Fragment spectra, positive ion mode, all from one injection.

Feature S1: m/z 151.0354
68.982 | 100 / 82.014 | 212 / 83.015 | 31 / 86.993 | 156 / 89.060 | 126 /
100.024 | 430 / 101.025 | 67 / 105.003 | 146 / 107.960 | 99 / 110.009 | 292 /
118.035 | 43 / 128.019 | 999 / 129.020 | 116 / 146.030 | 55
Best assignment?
Reads as magnesium adduct ion (MgC5H7N2O2+). Confidence 0.79. Retention time: 1.5 min.

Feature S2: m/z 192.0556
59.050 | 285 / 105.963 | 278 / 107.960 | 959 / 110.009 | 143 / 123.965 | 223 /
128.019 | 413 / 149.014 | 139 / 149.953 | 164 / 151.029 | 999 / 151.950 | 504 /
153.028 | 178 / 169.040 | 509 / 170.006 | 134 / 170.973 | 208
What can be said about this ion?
No confident formula. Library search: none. Retention time: 1.3 min.

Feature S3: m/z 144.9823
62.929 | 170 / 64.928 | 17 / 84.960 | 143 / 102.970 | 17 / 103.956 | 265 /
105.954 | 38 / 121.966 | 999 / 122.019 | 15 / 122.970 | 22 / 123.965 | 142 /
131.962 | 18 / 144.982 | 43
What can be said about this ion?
Reads as inorganic or metal-containing ion. Confidence 0.80. Retention time: 1.3 min.

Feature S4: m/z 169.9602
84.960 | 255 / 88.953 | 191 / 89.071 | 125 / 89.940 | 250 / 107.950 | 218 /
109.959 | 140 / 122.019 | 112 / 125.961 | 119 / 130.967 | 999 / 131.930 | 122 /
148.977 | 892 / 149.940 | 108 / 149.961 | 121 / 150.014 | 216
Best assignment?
Reads as inorganic or metal-containing ion. Confidence 0.80. Retention time: 1.3 min.

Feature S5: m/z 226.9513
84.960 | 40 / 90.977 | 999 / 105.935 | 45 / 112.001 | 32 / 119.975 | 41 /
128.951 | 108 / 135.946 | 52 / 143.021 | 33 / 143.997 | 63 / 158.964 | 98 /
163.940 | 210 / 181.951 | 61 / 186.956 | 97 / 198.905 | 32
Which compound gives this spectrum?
Reads as inorganic or metal-containing ion. Confidence 0.80. Retention time: 1.5 min.

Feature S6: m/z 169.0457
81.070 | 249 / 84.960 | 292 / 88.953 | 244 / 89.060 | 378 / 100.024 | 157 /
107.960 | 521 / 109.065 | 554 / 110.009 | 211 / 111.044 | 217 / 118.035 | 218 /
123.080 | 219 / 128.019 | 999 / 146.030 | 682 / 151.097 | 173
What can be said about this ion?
No confident formula. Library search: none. Retention time: 1.2 min.

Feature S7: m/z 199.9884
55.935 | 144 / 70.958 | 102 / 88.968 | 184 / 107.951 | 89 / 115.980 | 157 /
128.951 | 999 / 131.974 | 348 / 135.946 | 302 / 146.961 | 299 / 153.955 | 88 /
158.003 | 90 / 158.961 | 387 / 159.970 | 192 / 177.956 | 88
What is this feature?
Reads as inorganic or metal-containing ion. Confidence 0.80. Retention time: 1.4 min.

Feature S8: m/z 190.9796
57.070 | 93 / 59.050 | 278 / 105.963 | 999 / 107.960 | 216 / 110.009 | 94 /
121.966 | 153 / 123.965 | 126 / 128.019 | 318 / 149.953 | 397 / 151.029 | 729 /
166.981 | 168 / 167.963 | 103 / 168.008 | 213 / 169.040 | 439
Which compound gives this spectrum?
No confident formula. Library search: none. Retention time: 1.2 min.

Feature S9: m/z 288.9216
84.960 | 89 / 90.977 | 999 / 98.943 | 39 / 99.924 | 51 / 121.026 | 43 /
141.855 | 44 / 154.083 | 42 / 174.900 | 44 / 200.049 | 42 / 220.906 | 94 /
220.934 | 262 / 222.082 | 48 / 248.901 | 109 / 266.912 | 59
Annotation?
Reads as inorganic or metal-containing ion. Confidence 0.80. Retention time: 1.4 min.

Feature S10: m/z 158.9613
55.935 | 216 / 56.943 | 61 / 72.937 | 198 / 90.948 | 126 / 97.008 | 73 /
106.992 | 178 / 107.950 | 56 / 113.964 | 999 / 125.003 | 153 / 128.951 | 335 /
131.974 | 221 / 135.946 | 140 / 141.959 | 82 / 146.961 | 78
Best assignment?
Reads as inorganic or metal-containing ion. Confidence 0.80. Retention time: 1.2 min.

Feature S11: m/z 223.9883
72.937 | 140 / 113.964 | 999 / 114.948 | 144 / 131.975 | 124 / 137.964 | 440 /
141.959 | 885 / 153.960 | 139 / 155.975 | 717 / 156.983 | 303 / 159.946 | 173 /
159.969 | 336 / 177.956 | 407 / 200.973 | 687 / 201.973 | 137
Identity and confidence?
Reads as inorganic or metal-containing ion. Confidence 0.80. Retention time: 1.2 min.

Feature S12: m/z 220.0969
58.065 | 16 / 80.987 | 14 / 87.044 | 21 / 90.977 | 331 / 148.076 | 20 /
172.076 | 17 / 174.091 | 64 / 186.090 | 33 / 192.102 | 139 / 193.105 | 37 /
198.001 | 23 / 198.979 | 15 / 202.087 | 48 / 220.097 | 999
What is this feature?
Best ion formula, uncertain: C12H14NO3+. Retention time: 1.3 min.

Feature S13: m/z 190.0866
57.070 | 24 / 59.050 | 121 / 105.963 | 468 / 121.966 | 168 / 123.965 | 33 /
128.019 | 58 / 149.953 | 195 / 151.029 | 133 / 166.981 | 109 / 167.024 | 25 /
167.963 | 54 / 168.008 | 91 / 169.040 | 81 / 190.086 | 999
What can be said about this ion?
Best ion formula, uncertain: C11H12NO2+. May be an in-source fragment. Retention time: 1.4 min.

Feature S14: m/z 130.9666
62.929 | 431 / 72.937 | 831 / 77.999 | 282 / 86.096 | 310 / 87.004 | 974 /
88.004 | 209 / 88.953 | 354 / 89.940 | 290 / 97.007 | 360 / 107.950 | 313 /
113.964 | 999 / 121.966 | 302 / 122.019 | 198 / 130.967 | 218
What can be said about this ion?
Reads as iron adduct ion (FeC2H5NO2+). A better scan would help confirm this. Confidence 0.95. Retention time: 1.4 min.

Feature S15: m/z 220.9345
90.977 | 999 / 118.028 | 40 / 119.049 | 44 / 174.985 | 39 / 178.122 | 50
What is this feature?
Reads as inorganic or metal-containing ion. Confidence 0.80. Retention time: 1.4 min.

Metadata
Acquired on: Q Exactive
Study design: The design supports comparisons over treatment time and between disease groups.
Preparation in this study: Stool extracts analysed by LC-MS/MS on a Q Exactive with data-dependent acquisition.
Sample: run type: pooled QC
Data set: Untargeted Metabolomics Samples UCSD
Tags: untargeted metabolomics, LCMS
MassIVE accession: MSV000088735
